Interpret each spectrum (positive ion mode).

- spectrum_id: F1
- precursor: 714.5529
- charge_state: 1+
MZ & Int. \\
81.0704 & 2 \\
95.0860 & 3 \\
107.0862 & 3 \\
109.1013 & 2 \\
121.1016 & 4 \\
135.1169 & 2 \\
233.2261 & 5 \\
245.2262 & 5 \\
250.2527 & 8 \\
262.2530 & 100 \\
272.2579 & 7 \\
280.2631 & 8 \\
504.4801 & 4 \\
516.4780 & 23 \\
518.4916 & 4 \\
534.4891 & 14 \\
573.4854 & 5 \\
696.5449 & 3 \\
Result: A weak lead: HexCer 34:2;O3, C40H75NO9, [M+H]+. Estimated probability 0.63. RT = 448 s.
Annotated peaks: 573.4854 C37H65O4+ | 534.4891 C34H64NO3+ | 516.4780 C34H62NO2+ | 280.2631 C18H34NO+ | 272.2579 C16H34NO2+ | 262.2530 C18H32N+ | 250.2527 C17H32N+ | 245.2262 C18H29+ | 233.2261 C17H29+

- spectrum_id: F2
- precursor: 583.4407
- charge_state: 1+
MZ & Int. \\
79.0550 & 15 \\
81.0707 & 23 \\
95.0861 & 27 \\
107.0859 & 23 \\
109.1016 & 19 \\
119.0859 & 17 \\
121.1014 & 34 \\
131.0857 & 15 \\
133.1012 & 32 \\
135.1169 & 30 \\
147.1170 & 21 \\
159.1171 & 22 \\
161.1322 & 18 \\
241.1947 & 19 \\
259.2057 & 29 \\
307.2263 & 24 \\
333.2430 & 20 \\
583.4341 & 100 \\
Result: Ranked ion formulas (unconfirmed): C30H63O10+ 0.76; C31H59N4O6+ 0.15. Top candidate: [M+H]+ of C30H62O10. Assuming C30H63O10+: peaks explained: 307.2263 C19H31O3+, 259.2057 C18H27O+, 241.1947 C18H25+, 161.1322 C12H17+, 159.1171 C12H15+, 147.1170 C11H15+, 135.1169 C10H15+, 133.1012 C10H13+, 131.0857 C10H11+, 121.1014 C9H13+, 119.0859 C9H11+, 109.1016 C8H13+, 107.0859 C8H11+, 95.0861 C7H11+, 81.0707 C6H9+, 79.0550 C6H7+. RT = 449 s

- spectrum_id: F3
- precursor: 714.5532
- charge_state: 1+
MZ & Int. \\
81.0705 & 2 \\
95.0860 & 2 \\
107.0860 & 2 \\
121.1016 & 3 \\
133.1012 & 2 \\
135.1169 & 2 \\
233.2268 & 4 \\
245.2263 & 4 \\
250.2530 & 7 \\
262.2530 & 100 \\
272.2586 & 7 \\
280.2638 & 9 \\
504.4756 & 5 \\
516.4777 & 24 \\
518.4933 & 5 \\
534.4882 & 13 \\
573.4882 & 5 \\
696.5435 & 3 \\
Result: A weak lead: HexCer 34:2;O3, C40H75NO9, [M+H]+. Estimated probability 0.63. RT = 449 s.
Annotated peaks: 573.4882 C37H65O4+ | 534.4882 C34H64NO3+ | 518.4933 C34H64NO2+ | 516.4777 C34H62NO2+ | 504.4756 C33H62NO2+ | 280.2638 C18H34NO+ | 272.2586 C16H34NO2+ | 262.2530 C18H32N+ | 250.2530 C17H32N+ | 245.2263 C18H29+

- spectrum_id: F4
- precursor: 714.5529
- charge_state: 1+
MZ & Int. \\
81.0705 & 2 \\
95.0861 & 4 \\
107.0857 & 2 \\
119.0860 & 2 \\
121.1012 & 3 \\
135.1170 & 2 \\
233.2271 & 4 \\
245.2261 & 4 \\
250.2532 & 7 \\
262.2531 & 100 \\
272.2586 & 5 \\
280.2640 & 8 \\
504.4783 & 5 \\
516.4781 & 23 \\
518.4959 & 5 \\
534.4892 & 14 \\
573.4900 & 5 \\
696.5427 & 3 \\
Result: A weak lead: HexCer 34:2;O3, C40H75NO9, [M+H]+. Estimated probability 0.63. RT = 450 s.
Annotated peaks: 573.4900 C37H65O4+ | 534.4892 C34H64NO3+ | 518.4959 C34H64NO2+ | 516.4781 C34H62NO2+ | 504.4783 C33H62NO2+ | 280.2640 C18H34NO+ | 272.2586 C16H34NO2+ | 262.2531 C18H32N+ | 250.2532 C17H32N+ | 245.2261 C18H29+ | 233.2271 C17H29+

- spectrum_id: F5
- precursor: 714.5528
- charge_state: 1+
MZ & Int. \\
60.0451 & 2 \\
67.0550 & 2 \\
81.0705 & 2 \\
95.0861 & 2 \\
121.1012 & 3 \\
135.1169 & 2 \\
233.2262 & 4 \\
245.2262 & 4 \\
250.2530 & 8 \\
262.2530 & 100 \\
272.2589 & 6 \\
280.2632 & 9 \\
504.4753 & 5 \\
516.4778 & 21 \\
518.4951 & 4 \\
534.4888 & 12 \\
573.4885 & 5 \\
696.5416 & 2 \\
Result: A weak lead: HexCer 34:2;O3, C40H75NO9, [M+H]+. Estimated probability 0.63. RT = 452 s.
Annotated peaks: 573.4885 C37H65O4+ | 534.4888 C34H64NO3+ | 518.4951 C34H64NO2+ | 516.4778 C34H62NO2+ | 280.2632 C18H34NO+ | 272.2589 C16H34NO2+ | 262.2530 C18H32N+ | 250.2530 C17H32N+ | 233.2262 C17H29+

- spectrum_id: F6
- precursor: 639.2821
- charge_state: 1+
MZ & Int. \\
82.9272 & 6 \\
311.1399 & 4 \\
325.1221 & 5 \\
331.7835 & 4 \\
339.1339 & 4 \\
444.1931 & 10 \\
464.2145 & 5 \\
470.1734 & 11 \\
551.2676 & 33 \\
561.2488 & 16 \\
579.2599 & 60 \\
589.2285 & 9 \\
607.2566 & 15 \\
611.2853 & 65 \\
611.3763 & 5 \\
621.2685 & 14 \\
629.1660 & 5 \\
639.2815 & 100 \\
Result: C36H39N4O7+; most likely C36H38N4O7 as [M+H]+. No structure assigned. Estimated probability 0.74. RT = 452 s.
Annotated peaks: 639.2815 C36H39N4O7+ precursor | 621.2685 C36H37N4O6+ (H2O lost) | 611.2853 C35H39N4O6+ (CO lost) | 607.2566 C35H35N4O6+ (CH4O lost) | 579.2599 C34H35N4O5+ (C2H4O2 lost) | 561.2488 C34H33N4O4+ (C2H6O3 lost) | 551.2676 C33H35N4O4+ (C3H4O3 lost) | 444.1931 C26H26N3O4+ | 339.1339 C19H19N2O4+ | 325.1221 C23H17O2+ | 311.1399 C18H19N2O3+
Ranked candidates: 0.27 C=CC1=C(C)C(C=C2N=C(C3=c4[nH]c(=Cc5[nH]c(C=O)c(C)c5CC)c(C)c4C(=O)C3C(=O)OC)C(CCC(=O)OC)C2C)=NC1=O as [M+H]+ | 0.04 C=CC1=C(C)C(=Cc2[nH]c(C3c4[nH]c(Cc5[nH]c(C=O)c(C)c5CCO)c(C)c4C(=O)C3C(=O)OC)c(CCC(=O)OC)c2C)NC1=O as [M+H-H2O]+ | 0.69 not listed

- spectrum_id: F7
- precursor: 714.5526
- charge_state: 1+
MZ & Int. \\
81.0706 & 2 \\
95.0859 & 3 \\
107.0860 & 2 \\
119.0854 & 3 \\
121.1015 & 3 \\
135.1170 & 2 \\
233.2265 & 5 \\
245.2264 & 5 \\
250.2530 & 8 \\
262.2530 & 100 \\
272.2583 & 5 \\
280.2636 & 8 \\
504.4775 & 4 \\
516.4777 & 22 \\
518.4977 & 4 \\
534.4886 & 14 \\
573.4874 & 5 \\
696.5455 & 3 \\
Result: A weak lead: HexCer 34:2;O3, C40H75NO9, [M+H]+. Estimated probability 0.63. RT = 453 s.
Annotated peaks: 573.4874 C37H65O4+ | 534.4886 C34H64NO3+ | 516.4777 C34H62NO2+ | 280.2636 C18H34NO+ | 272.2583 C16H34NO2+ | 262.2530 C18H32N+ | 250.2530 C17H32N+ | 245.2264 C18H29+ | 233.2265 C17H29+

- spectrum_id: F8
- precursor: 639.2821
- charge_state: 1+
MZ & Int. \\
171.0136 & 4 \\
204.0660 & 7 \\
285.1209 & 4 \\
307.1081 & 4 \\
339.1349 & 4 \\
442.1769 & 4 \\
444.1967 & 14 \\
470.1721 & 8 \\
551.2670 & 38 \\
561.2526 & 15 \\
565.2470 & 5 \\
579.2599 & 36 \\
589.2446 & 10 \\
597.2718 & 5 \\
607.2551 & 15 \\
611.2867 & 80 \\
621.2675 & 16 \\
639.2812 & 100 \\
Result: C36H39N4O7+; most likely C36H38N4O7 as [M+H]+. No structure assigned. Likely class: Tetrapyrroles and derivatives. Estimated probability 0.77. RT = 453 s.
Annotated peaks: 639.2812 C36H39N4O7+ precursor | 611.2867 C35H39N4O6+ (CO lost) | 607.2551 C35H35N4O6+ (CH4O lost) | 597.2718 C34H37N4O6+ (C2H2O lost) | 589.2446 C35H33N4O5+ (CH6O2 lost) | 579.2599 C34H35N4O5+ (C2H4O2 lost) | 565.2470 C33H33N4O5+ (C3H6O2 lost) | 561.2526 C34H33N4O4+ (C2H6O3 lost) | 551.2670 C33H35N4O4+ (C3H4O3 lost) | 470.1721 C27H24N3O5+ | 444.1967 C31H26NO2+ | 442.1769 C26H24N3O4+ | 339.1349 C19H19N2O4+ | 307.1081 C18H15N2O3+ | 204.0660 C11H10NO3+
Ranked candidates: 0.27 C=CC1=C(C)C(C=C2N=C(C3=c4[nH]c(=Cc5[nH]c(C=O)c(C)c5CC)c(C)c4C(=O)C3C(=O)OC)C(CCC(=O)OC)C2C)=NC1=O as [M+H]+ | 0.04 C=CC1=C(C)C(=Cc2[nH]c(C3c4[nH]c(Cc5[nH]c(C=O)c(C)c5CCO)c(C)c4C(=O)C3C(=O)OC)c(CCC(=O)OC)c2C)NC1=O as [M+H-H2O]+ | 0.69 not listed

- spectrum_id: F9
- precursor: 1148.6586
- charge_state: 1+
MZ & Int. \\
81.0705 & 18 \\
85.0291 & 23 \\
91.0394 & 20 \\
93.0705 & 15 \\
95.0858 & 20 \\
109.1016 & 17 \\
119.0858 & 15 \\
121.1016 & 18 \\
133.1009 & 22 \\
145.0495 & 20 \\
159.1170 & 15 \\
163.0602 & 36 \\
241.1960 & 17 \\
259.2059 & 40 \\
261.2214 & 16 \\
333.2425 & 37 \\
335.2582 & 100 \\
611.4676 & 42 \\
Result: Small ions: 159.1170 C12H15+, 133.1009 C10H13+, 121.1016 C9H13+, 119.0858 C9H11+, 109.1016 C8H13+, 95.0858 C7H11+, 93.0705 C7H9+, 91.0394 C3H7O3+, 85.0291 C4H5O2+, 81.0705 C6H9+. RT = 454 s

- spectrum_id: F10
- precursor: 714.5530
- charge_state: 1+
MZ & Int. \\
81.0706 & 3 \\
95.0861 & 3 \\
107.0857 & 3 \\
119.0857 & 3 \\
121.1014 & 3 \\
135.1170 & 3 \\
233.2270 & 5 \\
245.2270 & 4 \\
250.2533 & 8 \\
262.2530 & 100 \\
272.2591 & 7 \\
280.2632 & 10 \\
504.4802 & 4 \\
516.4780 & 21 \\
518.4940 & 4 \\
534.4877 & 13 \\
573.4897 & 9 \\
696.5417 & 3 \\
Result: A weak lead: HexCer 34:2;O3, C40H75NO9, [M+H]+. Estimated probability 0.63. RT = 456 s.
Annotated peaks: 573.4897 C37H65O4+ | 534.4877 C34H64NO3+ | 518.4940 C34H64NO2+ | 516.4780 C34H62NO2+ | 504.4802 C33H62NO2+ | 280.2632 C18H34NO+ | 272.2591 C16H34NO2+ | 262.2530 C18H32N+ | 250.2533 C17H32N+ | 245.2270 C18H29+ | 233.2270 C17H29+

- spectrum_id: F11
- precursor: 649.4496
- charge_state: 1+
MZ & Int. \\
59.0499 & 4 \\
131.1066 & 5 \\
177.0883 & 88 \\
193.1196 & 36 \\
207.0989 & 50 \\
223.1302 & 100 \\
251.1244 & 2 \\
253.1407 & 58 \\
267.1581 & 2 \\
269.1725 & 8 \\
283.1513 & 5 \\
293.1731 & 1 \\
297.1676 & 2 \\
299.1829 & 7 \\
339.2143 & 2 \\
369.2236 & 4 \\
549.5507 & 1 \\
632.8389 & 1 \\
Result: Tentative composition C32H66NaO11+. Another ion of the same compound would help confirm this. Estimated probability 0.72. RT = 456 s.
Annotated peaks: 299.1829 C14H28NaO5+ | 269.1725 C13H26NaO4+ | 131.1066 C7H15O2+

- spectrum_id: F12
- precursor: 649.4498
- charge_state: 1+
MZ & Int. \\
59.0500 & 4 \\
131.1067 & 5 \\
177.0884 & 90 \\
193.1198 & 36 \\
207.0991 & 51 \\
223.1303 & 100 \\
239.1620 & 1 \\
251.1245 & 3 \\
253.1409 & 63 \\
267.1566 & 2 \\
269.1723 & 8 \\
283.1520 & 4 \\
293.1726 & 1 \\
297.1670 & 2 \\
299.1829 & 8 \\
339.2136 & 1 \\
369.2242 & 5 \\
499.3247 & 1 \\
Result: Tentative composition C32H66NaO11+. Another ion of the same compound would help confirm this. Estimated probability 0.71. RT = 457 s.
Annotated peaks: 299.1829 C14H28NaO5+ | 269.1723 C13H26NaO4+ | 131.1067 C7H15O2+ | 59.0500 C3H7O+

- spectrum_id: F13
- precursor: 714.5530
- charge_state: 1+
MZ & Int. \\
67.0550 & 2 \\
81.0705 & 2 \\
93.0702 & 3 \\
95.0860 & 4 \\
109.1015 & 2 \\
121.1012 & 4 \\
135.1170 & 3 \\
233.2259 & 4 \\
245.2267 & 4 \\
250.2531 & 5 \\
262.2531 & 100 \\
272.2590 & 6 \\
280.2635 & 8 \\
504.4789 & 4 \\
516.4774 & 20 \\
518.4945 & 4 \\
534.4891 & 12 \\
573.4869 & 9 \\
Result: A weak lead: HexCer 34:2;O3, C40H75NO9, [M+H]+. Estimated probability 0.63. RT = 457 s.
Annotated peaks: 573.4869 C37H65O4+ | 534.4891 C34H64NO3+ | 518.4945 C34H64NO2+ | 516.4774 C34H62NO2+ | 504.4789 C33H62NO2+ | 280.2635 C18H34NO+ | 272.2590 C16H34NO2+ | 262.2531 C18H32N+ | 250.2531 C17H32N+ | 245.2267 C18H29+ | 233.2259 C17H29+

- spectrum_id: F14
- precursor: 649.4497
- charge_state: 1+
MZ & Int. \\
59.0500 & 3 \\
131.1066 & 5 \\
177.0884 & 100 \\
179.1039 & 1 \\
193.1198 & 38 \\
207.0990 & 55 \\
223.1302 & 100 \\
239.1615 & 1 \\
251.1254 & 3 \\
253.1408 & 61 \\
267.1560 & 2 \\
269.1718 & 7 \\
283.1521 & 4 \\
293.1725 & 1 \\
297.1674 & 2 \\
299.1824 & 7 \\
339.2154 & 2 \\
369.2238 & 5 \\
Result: C32H66NaO11+; most likely C32H66O11 as [M+Na]+. No structure assigned. Another ion of the same compound would help confirm this. Estimated probability 0.80. RT = 459 s.
Annotated peaks: 299.1824 C14H28NaO5+ | 269.1718 C13H26NaO4+ | 131.1066 C7H15O2+

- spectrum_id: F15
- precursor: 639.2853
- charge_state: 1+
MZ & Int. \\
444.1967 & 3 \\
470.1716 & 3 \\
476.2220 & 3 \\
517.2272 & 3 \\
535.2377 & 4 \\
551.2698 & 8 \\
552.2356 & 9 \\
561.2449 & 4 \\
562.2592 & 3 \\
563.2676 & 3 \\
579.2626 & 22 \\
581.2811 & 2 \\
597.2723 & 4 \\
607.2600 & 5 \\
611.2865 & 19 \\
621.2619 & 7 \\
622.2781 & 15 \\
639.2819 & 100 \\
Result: The ion is C36H39N4O7+. Likely class: Tetrapyrroles and derivatives. This scan alone may not settle the call. Estimated probability 0.91. RT = 460 s.
Annotated peaks: 639.2819 C36H39N4O7+ precursor | 622.2781 C36H38N4O6+• | 611.2865 C35H39N4O6+ (CO lost) | 597.2723 C34H37N4O6+ (C2H2O lost) | 579.2626 C34H35N4O5+ (C2H4O2 lost) | 563.2676 C34H35N4O4+ (C2H4O3 lost) | 561.2449 C31H35N3O7+• | 552.2356 C32H32N4O5+• | 551.2698 C35H37NO5+• | 535.2377 C34H33NO5+• | 517.2272 C34H31NO4+• | 476.2220 C32H30NO3+ | 470.1716 C27H24N3O5+ | 444.1967 C31H26NO2+
Ranked candidates: 0.22 C=CC1=C(C)C(C=C2N=C(C3=c4[nH]c(=Cc5[nH]c(C=O)c(C)c5CC)c(C)c4C(=O)C3C(=O)OC)C(CCC(=O)OC)C2C)=NC1=O as [M+H]+ | 0.03 C=CC1=C(C)C(=Cc2[nH]c(C3c4[nH]c(Cc5[nH]c(C=O)c(C)c5CCO)c(C)c4C(=O)C3C(=O)OC)c(CCC(=O)OC)c2C)NC1=O as [M+H-H2O]+ | 0.75 not listed

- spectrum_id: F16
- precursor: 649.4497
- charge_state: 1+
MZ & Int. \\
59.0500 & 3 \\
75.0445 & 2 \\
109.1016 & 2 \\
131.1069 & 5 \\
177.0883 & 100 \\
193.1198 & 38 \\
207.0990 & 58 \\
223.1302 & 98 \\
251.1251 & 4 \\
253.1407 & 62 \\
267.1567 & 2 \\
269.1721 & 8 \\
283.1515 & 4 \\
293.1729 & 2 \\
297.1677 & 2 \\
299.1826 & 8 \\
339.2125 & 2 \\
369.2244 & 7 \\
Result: C32H66NaO11+; most likely C32H66O11 as [M+Na]+. No structure assigned. Another ion of the same compound would help confirm this. Estimated probability 0.80. RT = 460 s.
Annotated peaks: 299.1826 C14H28NaO5+ | 269.1721 C13H26NaO4+ | 131.1069 C7H15O2+

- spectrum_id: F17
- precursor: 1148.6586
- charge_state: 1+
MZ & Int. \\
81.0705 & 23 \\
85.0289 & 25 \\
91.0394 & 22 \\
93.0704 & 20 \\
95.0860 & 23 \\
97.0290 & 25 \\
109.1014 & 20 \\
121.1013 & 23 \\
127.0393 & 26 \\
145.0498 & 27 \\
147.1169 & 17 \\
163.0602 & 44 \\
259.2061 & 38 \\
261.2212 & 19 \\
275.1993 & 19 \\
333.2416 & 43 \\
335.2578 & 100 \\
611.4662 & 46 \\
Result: Small ions: 147.1169 C11H15+, 127.0393 C6H7O3+, 121.1013 C9H13+, 109.1014 C8H13+, 97.0290 C5H5O2+, 95.0860 C7H11+, 93.0704 C7H9+, 91.0394 C3H7O3+, 85.0289 C4H5O2+, 81.0705 C6H9+. RT = 463 s

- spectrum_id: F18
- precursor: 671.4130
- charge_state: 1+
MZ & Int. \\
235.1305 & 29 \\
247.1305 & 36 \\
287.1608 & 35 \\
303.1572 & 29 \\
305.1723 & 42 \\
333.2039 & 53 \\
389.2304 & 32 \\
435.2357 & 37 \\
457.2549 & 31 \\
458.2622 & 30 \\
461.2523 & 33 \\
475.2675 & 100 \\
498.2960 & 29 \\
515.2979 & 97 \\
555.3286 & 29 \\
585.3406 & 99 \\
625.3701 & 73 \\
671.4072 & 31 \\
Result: Tentative composition C37H60NaO9+. Estimated probability 0.69. RT = 470 s.
Annotated peaks: 671.4072 C37H60NaO9+ precursor | 625.3701 C35H54NaO8+ (C2H6O lost) | 555.3286 C31H48NaO7+ | 515.2979 C28H44NaO7+ | 498.2960 C28H43NaO6+• | 458.2622 C25H39NaO6+• | 457.2549 C25H38NaO6+ | 435.2357 C22H36NaO7+ | 389.2304 C21H34NaO5+ | 333.2039 C18H30NaO4+ | 305.1723 C16H26NaO4+ | 303.1572 C16H24NaO4+ | 287.1608 C16H24NaO3+ | 247.1305 C13H20NaO3+ | 235.1305 C12H20NaO3+

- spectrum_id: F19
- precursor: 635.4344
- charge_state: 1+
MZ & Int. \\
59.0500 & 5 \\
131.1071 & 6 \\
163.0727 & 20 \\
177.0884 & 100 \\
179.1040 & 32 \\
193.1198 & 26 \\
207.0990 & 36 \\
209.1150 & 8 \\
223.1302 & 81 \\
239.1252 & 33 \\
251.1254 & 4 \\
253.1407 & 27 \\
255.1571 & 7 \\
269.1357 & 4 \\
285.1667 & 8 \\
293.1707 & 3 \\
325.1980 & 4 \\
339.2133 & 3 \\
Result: Tentative composition C40H59O6+. This scan alone may not settle the call. Much of the strong signal is not assigned to this ion. RT = 470 s

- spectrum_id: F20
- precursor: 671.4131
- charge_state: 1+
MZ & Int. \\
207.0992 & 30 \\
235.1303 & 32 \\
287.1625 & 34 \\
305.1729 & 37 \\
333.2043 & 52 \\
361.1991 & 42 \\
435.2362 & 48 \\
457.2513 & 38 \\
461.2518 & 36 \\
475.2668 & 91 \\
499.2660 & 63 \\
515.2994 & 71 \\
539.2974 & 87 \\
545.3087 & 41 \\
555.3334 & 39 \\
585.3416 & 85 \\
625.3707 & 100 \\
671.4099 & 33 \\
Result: Tentative composition C37H60NaO9+. Estimated probability 0.69. RT = 471 s.
Annotated peaks: 671.4099 C37H60NaO9+ precursor | 625.3707 C35H54NaO8+ (C2H6O lost) | 539.2974 C30H44NaO7+ | 499.2660 C27H40NaO7+ | 475.2668 C25H40NaO7+ | 361.1991 C19H30NaO5+ | 333.2043 C18H30NaO4+ | 305.1729 C16H26NaO4+ | 287.1625 C16H24NaO3+ | 235.1303 C12H20NaO3+ | 207.0992 C10H16NaO3+

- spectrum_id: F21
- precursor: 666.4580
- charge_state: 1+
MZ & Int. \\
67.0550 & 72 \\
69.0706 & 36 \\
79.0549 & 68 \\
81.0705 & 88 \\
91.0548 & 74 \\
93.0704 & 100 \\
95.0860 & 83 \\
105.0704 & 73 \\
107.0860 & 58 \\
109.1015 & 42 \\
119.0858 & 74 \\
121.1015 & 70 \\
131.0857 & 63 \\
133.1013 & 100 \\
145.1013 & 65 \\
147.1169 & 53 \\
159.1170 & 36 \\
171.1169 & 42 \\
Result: C37H64NO9+; most likely C37H60O9 as [M+NH4]+. No structure assigned. Estimated probability 0.77. RT = 472 s.
Annotated peaks: 171.1169 C13H15+ | 159.1170 C12H15+ | 147.1169 C11H15+ | 145.1013 C11H13+ | 133.1013 C10H13+ | 131.0857 C10H11+ | 121.1015 C9H13+ | 119.0858 C9H11+ | 109.1015 C8H13+ | 107.0860 C8H11+ | 105.0704 C8H9+ | 95.0860 C7H11+ | 93.0704 C7H9+ | 91.0548 C7H7+ | 81.0705 C6H9+ | 79.0549 C6H7+ | 69.0706 C5H9+ | 67.0550 C5H7+

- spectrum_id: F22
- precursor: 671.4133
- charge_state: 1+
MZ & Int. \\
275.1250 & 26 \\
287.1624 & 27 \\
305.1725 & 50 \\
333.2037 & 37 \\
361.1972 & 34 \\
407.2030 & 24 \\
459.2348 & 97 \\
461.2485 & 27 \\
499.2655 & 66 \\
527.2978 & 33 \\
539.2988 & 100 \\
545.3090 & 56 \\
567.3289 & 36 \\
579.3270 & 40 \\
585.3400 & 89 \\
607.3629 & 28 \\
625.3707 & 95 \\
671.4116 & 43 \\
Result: Tentative composition C37H60NaO9+. Estimated probability 0.69. RT = 473 s.
Annotated peaks: 671.4116 C37H60NaO9+ precursor | 625.3707 C35H54NaO8+ (C2H6O lost) | 567.3289 C32H48NaO7+ | 539.2988 C30H44NaO7+ | 527.2978 C29H44NaO7+ | 499.2655 C27H40NaO7+ | 459.2348 C24H36NaO7+ | 407.2030 C20H32NaO7+ | 333.2037 C18H30NaO4+ | 305.1725 C16H26NaO4+ | 287.1624 C16H24NaO3+ | 275.1250 C14H20NaO4+

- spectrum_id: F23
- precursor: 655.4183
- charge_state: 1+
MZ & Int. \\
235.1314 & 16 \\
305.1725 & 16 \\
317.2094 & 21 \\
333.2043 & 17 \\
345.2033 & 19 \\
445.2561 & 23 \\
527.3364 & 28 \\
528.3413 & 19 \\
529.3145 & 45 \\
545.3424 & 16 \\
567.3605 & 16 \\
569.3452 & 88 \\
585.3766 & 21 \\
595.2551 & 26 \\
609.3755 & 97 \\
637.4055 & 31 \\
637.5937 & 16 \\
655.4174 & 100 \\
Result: C37H60NaO8+; most likely C37H60O8 as [M+Na]+. No structure assigned. Estimated probability 0.87. RT = 475 s.
Annotated peaks: 655.4174 C37H60NaO8+ precursor | 637.4055 C37H58NaO7+ (H2O lost) | 609.3755 C35H54NaO7+ (C2H6O lost) | 528.3413 C30H49NaO6+• | 445.2561 C24H38NaO6+ | 345.2033 C19H30NaO4+ | 333.2043 C18H30NaO4+ | 317.2094 C18H30NaO3+ | 305.1725 C16H26NaO4+ | 235.1314 C12H20NaO3+

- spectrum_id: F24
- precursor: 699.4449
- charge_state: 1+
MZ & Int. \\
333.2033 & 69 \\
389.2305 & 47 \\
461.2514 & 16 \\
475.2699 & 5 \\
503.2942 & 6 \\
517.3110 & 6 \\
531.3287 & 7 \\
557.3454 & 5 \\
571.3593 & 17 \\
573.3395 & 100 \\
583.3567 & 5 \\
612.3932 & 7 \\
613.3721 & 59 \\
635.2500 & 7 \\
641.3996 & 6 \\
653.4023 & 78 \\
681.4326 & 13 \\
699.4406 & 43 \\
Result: Neutral losses: H2O to 681.4326, C2H6O to 653.4023. Ranked ion formulas (unconfirmed): C36H63N2O11+ 0.12. RT = 475 s

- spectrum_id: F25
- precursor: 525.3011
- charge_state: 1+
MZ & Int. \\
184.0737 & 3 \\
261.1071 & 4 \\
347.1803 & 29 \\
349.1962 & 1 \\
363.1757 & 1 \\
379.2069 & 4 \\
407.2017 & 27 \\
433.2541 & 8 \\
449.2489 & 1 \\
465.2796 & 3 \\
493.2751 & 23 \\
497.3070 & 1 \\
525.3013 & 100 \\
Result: Neutral losses: CH4O to 493.2751, C2H4O2 to 465.2796. Ranked ion formulas (unconfirmed): C35H41O4+ 0.45. RT = 477 s

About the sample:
Organism: Coreopsis lanceolata
Mass spectrometer: Orbitrap Fusion
Material: flower
Setting: botanical garden, adult live plants
Title: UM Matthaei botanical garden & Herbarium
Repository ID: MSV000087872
